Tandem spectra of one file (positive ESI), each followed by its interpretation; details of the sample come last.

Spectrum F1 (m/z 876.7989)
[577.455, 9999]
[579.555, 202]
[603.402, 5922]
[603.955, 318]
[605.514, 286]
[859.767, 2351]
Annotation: Ion formula probably C55H106NO6+. Much of the strong signal is not assigned to this ion. RT 34.9 min.

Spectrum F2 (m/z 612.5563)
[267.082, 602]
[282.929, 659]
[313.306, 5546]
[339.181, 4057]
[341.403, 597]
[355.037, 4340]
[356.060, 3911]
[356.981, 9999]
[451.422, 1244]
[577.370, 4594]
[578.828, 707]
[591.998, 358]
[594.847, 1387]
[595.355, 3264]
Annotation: Ion formula probably C37H74NO5+. A better scan would help confirm this. Much of the strong signal is not assigned to this ion. RT 34.7 min.

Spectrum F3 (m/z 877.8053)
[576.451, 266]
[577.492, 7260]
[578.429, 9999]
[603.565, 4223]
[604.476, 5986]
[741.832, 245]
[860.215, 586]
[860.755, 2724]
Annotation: Ion formula probably C55H106NO6+. What was isolated is the M+1 isotope of that ion. RT 34.9 min.

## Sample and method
Source: Mus musculus
Acquired on: LTQ-FT Thermo Scientific
Genotype: wild type
Material: hepatocyte lipid droplets
Treatment: fed high-fat diet
Method: phospholipid positive mode LC-MS, FT-ICR
Title: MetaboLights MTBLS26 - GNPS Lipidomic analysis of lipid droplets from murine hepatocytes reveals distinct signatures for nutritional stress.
Keywords: murine
Repository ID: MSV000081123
